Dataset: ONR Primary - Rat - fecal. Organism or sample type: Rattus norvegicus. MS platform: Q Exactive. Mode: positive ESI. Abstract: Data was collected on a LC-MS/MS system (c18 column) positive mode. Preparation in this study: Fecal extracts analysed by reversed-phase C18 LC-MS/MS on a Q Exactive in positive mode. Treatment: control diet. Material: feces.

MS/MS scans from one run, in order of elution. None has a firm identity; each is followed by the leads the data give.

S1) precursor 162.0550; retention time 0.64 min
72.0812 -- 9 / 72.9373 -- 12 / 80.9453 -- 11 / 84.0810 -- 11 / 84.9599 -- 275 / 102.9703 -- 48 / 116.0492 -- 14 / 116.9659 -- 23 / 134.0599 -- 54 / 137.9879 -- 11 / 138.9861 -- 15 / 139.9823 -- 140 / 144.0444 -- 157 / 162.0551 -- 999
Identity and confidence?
Tentative composition C9H8NO2+.

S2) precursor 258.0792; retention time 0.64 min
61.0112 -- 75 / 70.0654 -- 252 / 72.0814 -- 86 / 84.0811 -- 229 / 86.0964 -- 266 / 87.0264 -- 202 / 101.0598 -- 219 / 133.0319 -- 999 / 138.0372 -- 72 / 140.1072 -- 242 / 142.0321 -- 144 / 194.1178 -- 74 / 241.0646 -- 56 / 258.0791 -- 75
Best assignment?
Candidate ion formulas, none certain: C11H16NO4S+ (score 0.78, explains 91%). If right, neutral C11H15NO4S, [M+H]+. If C11H16NO4S+: fragments: 194.1178 C11H16NO2+, 142.0321 C6H8NOS+, 140.1072 C8H14NO+, 138.0372 C7H8NS+, 133.0319 C5H9O2S+, 101.0598 C5H9O2+, 87.0264 C4H7S+, 86.0964 C5H12N+, 84.0811 C5H10N+, 72.0814 C4H10N+, 70.0654 C4H8N+, 61.0112 C2H5S+. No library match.

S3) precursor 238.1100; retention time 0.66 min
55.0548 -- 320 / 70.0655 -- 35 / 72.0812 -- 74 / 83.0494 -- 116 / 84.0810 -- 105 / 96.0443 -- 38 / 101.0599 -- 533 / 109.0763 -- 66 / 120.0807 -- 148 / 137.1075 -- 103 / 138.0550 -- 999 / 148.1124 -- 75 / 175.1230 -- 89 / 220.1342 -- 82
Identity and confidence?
Fragments with one fitting formula: 148.1124 C10H14N+, 137.1075 C8H13N2+, 120.0807 C8H10N+, 109.0763 C6H9N2+, 101.0599 C5H9O2+, 84.0810 C5H10N+, 72.0812 C4H10N+, 55.0548 C4H7+. Candidate ion formulas, none certain: C9H20NO4S+ (score 0.39, explains 67%). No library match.

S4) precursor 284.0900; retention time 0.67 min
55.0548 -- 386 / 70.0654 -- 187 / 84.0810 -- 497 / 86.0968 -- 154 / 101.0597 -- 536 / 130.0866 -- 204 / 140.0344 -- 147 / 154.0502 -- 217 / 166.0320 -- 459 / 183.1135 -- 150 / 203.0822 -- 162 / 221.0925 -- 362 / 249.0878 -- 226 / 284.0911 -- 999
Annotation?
Tentative composition C14H15NNaO4+. This ion alone may not settle the call. Confidence 0.51.
Annotated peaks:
  284.0911: C14H15NNaO4+ precursor
  154.0502: C7H8NO3+
  140.0344: C6H6NO3+
  130.0866: C6H12NO2+
  101.0597: C5H9O2+
  84.0810: C5H10N+
  70.0654: C4H8N+
  55.0548: C4H7+

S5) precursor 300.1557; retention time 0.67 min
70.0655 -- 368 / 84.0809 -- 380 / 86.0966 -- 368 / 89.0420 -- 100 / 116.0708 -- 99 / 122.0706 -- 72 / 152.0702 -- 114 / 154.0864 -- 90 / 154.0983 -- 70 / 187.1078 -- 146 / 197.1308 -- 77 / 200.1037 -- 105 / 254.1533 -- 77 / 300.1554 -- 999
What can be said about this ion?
Tentative composition C13H22N3O5+. This ion alone may not settle the call. Confidence 0.75.
Annotated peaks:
  300.1554: C13H22N3O5+ precursor
  200.1037: C8H14N3O3+
  187.1078: C8H15N2O3+
  154.0983: C7H12N3O+
  154.0864: C8H12NO2+
  152.0702: C8H10NO2+
  122.0706: C6H8N3+
  116.0708: C5H10NO2+
  86.0966: C5H12N+
  84.0809: C5H10N+
  70.0655: C4H8N+

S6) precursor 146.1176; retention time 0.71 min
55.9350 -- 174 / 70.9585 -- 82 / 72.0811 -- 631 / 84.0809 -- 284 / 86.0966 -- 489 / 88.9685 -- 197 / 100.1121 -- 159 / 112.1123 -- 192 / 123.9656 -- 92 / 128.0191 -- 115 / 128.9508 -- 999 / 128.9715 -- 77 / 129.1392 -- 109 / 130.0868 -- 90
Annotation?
Composition C7H16NO2+; not identified further.

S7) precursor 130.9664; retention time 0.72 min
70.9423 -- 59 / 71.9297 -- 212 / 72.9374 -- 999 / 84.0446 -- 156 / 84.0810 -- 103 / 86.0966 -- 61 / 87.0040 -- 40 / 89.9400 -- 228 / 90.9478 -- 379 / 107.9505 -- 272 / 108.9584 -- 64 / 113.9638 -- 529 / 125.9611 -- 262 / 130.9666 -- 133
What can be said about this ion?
Likely inorganic or metal-containing ion. Confidence 0.80.

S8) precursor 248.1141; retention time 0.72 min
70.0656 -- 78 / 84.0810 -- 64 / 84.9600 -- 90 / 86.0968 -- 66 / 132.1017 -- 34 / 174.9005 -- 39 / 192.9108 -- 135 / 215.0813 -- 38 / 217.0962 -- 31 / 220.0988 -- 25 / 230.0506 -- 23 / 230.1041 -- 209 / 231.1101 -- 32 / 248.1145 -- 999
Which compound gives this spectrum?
Losses from the precursor: H2O to 230.1041. Fragments with one fitting formula: 86.0968 C5H12N+, 84.0810 C5H10N+, 70.0656 C4H8N+. Often a marker: 86.0968 (leucine or isoleucine immonium), 84.0810 (lysine or pipecolate immonium), 70.0656 (proline immonium); isomers are possible. No formula scored well. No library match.

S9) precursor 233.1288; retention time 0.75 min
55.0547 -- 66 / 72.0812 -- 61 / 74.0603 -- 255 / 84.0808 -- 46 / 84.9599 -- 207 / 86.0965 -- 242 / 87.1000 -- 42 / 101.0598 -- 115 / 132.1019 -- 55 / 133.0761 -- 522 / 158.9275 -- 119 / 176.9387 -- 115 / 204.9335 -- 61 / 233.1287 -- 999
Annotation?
Tentative composition C13H17N2O2+. Confidence 0.75.
Annotated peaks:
  233.1287: C13H17N2O2+ precursor
  133.0761: C8H9N2+
  101.0598: C5H9O2+
  86.0965: C5H12N+
  84.0808: C5H10N+
  74.0603: C3H8NO+
  72.0812: C4H10N+
  55.0547: C4H7+

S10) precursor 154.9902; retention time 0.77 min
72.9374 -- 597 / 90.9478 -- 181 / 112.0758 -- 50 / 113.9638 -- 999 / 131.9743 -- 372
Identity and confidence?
Likely inorganic or metal-containing ion. Confidence 0.80.

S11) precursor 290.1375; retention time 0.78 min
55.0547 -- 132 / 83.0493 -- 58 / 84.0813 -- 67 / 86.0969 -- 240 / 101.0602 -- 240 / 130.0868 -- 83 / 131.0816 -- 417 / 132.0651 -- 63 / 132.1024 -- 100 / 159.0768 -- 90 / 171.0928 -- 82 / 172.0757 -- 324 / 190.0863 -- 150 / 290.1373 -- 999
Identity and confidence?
Tentative composition C16H20NO4+. This scan alone may not settle the call. Confidence 0.72.
Annotated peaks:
  290.1373: C16H20NO4+ precursor
  190.0863: C11H12NO2+
  172.0757: C11H10NO+
  132.1024: C6H14NO2+
  132.0651: C5H10NO3+
  130.0868: C6H12NO2+
  101.0602: C5H9O2+
  86.0969: C5H12N+
  84.0813: C5H10N+
  83.0493: C5H7O+
  55.0547: C4H7+

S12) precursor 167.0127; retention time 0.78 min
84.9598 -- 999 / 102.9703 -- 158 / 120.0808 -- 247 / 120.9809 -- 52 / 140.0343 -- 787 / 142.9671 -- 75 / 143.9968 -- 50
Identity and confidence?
Reads as calcium adduct ion (CaC5H7N2O2+). Confidence 0.86.

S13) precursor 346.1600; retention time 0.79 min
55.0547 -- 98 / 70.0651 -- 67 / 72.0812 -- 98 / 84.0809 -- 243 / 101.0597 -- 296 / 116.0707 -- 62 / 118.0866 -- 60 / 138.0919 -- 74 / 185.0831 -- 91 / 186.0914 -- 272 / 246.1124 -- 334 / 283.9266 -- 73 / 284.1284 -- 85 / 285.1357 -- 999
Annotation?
Fragments with one fitting formula: 138.0919 C8H12NO+, 118.0866 C5H12NO2+, 116.0707 C5H10NO2+, 101.0597 C5H9O2+, 84.0809 C5H10N+, 72.0812 C4H10N+, 70.0651 C4H8N+, 55.0547 C4H7+. Often a marker: 84.0809 (lysine or pipecolate immonium); isomers are possible. No formula scored well. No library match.

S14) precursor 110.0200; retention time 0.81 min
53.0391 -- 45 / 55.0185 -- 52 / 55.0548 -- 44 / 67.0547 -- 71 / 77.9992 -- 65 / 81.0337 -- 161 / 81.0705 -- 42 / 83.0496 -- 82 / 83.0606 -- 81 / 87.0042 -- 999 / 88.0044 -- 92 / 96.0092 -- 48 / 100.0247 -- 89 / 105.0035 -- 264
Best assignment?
Reads as magnesium adduct ion (MgC2H4N3O+). This scan alone may not settle the call. Confidence 0.90.

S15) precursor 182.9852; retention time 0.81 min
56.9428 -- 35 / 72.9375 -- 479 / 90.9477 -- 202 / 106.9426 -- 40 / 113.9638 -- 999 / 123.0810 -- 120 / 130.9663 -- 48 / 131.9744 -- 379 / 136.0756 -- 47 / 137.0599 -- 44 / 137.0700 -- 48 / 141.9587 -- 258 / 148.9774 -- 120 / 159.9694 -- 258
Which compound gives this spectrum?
Likely inorganic or metal-containing ion. Confidence 0.80.

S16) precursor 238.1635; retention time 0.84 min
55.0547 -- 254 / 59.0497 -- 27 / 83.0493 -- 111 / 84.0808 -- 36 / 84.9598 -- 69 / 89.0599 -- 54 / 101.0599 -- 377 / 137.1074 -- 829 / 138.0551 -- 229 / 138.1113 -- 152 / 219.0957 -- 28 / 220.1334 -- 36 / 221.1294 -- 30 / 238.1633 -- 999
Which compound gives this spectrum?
Tentative composition C13H21N2O2+. The selected precursor is its M+1 isotope peak. Confidence 0.79.

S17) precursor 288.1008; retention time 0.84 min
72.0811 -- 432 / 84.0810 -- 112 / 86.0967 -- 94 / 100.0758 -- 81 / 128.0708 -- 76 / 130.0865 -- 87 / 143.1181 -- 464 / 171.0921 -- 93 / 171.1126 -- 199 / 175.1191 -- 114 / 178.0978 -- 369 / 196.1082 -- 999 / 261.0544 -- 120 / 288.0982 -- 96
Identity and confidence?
Candidate ion formulas, none certain: C11H18N3O4S+ (score 0.65, explains 75%). If right, neutral C11H17N3O4S, [M+H]+. If C11H18N3O4S+: fragment formulas: 196.1082 C9H14N3O2+, 178.0978 C9H12N3O+, 171.1126 C8H15N2O2+, 143.1181 C7H15N2O+, 130.0865 C6H12NO2+, 128.0708 C6H10NO2+, 100.0758 C5H10NO+, 86.0967 C5H12N+, 84.0810 C5H10N+, 72.0811 C4H10N+. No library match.

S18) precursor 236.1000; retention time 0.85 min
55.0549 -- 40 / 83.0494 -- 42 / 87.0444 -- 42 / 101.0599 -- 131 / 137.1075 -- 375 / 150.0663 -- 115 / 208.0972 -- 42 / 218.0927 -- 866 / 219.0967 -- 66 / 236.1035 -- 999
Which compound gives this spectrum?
Tentative composition C11H14N3O3+. Confidence 0.69.
Annotated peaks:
  236.1035: C11H14N3O3+ precursor
  218.0927: C11H12N3O2+
  150.0663: C7H8N3O+
  137.1075: C8H13N2+
  101.0599: C5H9O2+
  87.0444: C4H7O2+
  83.0494: C5H7O+
  55.0549: C4H7+

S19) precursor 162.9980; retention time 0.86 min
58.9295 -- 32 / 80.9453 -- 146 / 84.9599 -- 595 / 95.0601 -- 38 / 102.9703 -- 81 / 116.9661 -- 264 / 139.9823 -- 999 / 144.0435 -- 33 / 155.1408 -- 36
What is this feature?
Likely inorganic or metal-containing ion. Confidence 0.80.

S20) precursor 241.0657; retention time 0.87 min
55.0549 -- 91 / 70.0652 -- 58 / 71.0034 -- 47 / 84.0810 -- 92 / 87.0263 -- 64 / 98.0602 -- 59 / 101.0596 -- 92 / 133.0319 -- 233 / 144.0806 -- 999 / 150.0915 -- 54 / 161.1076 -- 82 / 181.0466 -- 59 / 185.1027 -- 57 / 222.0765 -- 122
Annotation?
Fragments with one fitting formula: 161.1076 C10H13N2+, 150.0915 C9H12NO+, 144.0806 C10H10N+, 98.0602 C5H8NO+, 84.0810 C5H10N+, 70.0652 C4H8N+, 55.0549 C4H7+. No formula scored well. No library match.

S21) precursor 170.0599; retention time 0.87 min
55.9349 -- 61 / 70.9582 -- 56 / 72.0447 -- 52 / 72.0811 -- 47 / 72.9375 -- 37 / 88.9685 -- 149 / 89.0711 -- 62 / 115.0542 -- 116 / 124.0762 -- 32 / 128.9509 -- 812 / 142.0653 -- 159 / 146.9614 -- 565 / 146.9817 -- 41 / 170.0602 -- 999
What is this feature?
Composition C11H8NO+; not identified further. Possibly formed in the source. Much of the strong signal is not assigned to this ion.

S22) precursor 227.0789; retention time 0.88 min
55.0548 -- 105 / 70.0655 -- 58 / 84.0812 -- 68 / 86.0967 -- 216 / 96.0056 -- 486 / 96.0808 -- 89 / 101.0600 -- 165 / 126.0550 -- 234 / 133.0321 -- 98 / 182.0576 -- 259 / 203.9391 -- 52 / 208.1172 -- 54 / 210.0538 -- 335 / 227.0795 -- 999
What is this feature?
Likely Tryptophan, NC(Cc1c[nH]c2ccccc12)C(=O)O (C11H12N2O2, [M+Na]+). Class: Indoles and derivatives. Confidence 0.82.
Annotated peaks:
  227.0795: C11H12N2NaO2+ precursor
  182.0576: C10H9NNaO+
  126.0550: C6H8NO2+
  101.0600: C5H9O2+
  96.0808: C6H10N+
  96.0056: C2H3NNaO2+
  84.0812: C5H10N+
  70.0655: C4H8N+
  55.0548: C4H7+
Ranked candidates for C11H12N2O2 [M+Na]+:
  Tryptophan, NC(Cc1c[nH]c2ccccc12)C(=O)O 82%
  none of these 18%

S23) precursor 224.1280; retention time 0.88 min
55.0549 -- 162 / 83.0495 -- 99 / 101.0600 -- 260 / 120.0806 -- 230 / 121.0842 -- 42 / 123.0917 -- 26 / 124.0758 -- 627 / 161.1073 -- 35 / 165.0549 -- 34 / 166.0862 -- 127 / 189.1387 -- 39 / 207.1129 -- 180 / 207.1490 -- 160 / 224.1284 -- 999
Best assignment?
Composition C12H18NO3+; not identified further. This scan alone may not settle the call. Confidence 0.93.
Annotated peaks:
  224.1284: C12H18NO3+ precursor
  166.0862: C9H12NO2+
  165.0549: C9H9O3+
  124.0758: C7H10NO+
  120.0806: C8H10N+
  101.0600: C5H9O2+
  83.0495: C5H7O+
  55.0549: C4H7+

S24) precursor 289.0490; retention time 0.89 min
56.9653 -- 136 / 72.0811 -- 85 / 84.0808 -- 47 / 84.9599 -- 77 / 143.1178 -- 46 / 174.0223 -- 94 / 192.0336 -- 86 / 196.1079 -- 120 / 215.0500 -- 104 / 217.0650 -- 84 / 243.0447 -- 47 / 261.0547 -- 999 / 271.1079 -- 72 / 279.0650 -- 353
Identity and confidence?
Losses from the precursor: CO to 261.0547, C2H2O3 to 215.0500. Fragments with one fitting formula: 72.0811 C4H10N+. No formula scored well. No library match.

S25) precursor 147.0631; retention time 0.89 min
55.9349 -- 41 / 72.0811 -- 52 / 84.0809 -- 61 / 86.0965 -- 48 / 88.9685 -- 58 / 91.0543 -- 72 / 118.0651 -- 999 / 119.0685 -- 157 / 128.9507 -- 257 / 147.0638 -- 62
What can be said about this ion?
Composition C9H8NO+; not identified further. The selected precursor is its M+1 isotope peak. Confidence 0.97.

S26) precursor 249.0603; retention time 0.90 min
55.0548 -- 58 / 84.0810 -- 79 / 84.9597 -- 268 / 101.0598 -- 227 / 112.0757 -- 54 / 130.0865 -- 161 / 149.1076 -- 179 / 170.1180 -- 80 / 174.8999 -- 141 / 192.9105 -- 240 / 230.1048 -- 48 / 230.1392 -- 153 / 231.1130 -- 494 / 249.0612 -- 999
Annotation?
Fragments with one fitting formula: 101.0598 C5H9O2+, 55.0548 C4H7+. No formula scored well. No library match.

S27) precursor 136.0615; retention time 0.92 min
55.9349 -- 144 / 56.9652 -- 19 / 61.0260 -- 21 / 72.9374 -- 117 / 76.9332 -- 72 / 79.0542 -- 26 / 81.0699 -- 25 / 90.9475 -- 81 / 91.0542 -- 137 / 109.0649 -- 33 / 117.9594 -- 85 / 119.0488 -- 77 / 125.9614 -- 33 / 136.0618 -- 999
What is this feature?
Tentative composition C5H6N5+.

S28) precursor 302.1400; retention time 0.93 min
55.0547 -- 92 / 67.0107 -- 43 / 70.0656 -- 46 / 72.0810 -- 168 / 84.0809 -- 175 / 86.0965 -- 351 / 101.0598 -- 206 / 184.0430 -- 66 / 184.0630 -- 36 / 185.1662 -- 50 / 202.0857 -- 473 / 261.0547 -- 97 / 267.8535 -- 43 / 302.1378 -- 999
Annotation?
Tentative composition C17H20NO4+. This scan alone may not settle the call. Confidence 0.68.
Annotated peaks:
  302.1378: C17H20NO4+ precursor
  202.0857: C12H12NO2+
  101.0598: C5H9O2+
  86.0965: C5H12N+
  84.0809: C5H10N+
  72.0810: C4H10N+
  70.0656: C4H8N+
  55.0547: C4H7+

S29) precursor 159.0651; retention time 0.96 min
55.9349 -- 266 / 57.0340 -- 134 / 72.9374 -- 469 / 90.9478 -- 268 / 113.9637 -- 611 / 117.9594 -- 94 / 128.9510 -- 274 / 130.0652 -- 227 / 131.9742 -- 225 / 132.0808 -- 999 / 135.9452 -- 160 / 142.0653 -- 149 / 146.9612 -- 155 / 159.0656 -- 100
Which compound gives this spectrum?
Tentative composition C7H11O4+. Much of the strong signal is not assigned to this ion.
